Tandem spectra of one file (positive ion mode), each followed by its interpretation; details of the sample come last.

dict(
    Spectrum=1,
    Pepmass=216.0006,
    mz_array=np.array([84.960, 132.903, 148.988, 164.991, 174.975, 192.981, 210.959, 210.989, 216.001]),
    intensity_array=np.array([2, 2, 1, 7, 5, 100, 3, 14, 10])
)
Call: Likely inorganic or metal-containing ion. This scan alone may not settle the call. tR 35 s.

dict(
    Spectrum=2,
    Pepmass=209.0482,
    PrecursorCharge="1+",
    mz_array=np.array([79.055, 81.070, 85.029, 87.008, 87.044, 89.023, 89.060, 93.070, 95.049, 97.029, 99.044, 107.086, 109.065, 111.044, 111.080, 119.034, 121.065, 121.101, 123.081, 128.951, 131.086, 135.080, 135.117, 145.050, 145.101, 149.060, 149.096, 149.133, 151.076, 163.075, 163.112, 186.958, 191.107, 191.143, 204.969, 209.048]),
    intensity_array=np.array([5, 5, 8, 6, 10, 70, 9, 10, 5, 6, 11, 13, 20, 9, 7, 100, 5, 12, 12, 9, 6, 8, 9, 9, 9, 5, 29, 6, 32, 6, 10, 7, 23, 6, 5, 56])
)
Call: Small ions: 145.050 C6H9O4+, 121.065 C8H9O+, 119.034 C4H7O4+, 111.080 C7H11O+, 99.044 C5H7O2+, 95.049 C6H7O+, 93.070 C7H9+, 89.060 C4H9O2+, 89.023 C3H5O3+, 87.044 C4H7O2+, 87.008 C3H3O3+, 85.029 C4H5O2+, 81.070 C6H9+, 79.055 C6H7+. tR 49 s.

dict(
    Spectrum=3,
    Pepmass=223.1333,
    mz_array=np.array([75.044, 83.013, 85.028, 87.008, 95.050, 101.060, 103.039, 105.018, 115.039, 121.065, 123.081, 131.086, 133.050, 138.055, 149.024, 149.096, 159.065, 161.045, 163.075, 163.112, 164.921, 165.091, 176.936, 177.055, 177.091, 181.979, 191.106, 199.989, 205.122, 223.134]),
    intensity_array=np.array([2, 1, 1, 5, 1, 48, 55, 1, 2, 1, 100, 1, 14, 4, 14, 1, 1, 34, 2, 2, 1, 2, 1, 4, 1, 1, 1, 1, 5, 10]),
    label=["", "", "", "C3H3O3+", "", "C5H9O2+", "C4H7O3+", "", "", "", "", "", "", "", "", "", "", "", "", "", "", "", "", "", "", "", "", "", "C13H17O2+", "C13H19O3+ (precursor)"]
)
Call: Ion C13H19O3+, likely [M+H]+ of C13H18O3; structure open. tR 46 s.

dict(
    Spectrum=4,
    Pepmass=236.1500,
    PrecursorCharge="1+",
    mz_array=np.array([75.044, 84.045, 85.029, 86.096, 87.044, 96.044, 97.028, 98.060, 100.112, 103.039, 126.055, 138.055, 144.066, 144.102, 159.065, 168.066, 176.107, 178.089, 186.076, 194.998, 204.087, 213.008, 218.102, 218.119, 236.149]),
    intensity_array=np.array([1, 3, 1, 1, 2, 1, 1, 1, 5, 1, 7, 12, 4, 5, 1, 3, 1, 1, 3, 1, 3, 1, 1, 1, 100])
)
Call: Small ions: 144.102 C7H14NO2+, 103.039 C4H7O3+, 100.112 C6H14N+, 87.044 C4H7O2+, 75.044 C3H7O2+. tR 40 s.

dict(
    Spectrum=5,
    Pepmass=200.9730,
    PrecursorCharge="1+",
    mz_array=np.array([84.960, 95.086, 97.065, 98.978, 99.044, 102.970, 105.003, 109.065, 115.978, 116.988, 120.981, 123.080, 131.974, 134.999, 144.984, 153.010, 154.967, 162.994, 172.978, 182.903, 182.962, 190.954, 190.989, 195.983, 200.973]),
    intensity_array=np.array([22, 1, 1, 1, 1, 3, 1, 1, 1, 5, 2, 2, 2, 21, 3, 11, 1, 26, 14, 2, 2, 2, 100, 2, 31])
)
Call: Reads as calcium adduct ion (CaC8H3NO3+). tR 35 s.

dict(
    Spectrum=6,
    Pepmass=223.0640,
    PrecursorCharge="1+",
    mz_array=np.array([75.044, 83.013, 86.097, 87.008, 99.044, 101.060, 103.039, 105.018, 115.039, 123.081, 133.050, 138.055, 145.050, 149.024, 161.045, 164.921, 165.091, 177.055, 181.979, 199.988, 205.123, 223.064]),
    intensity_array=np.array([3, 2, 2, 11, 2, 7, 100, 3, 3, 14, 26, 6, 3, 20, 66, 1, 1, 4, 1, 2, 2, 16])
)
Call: Small ions: 161.045 C6H9O5+, 133.050 C5H9O4+, 103.039 C4H7O3+, 101.060 C5H9O2+, 87.008 C3H3O3+. tR 48 s.

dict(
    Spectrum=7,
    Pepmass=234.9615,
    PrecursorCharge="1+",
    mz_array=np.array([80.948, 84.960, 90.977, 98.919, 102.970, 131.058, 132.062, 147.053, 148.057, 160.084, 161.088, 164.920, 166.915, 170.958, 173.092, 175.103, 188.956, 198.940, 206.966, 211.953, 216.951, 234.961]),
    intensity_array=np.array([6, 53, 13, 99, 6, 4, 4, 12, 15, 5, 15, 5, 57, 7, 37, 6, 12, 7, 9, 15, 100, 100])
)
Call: Likely inorganic or metal-containing ion. tR 36 s.

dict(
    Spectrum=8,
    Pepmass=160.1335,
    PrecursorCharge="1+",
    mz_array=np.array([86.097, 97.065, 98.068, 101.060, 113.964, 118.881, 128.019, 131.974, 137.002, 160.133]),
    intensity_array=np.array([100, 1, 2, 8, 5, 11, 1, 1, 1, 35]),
    label=["C5H12N+", "", "", "C5H9O2+", "", "", "", "", "", "C8H18NO2+ (precursor)"]
)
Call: Ion formula probably C8H18NO2+. tR 45 s.

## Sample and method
Source given for the study: environmental samples
Acquired on: Q Exactive
Preparation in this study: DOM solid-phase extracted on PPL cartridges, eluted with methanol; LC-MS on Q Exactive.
Run details: material: seawater dissolved organic matter (PPL extract); extract: PPL solid-phase extraction, methanol; setting: water depth 10 m
Title: DOM - Patagonia Fjord
Repository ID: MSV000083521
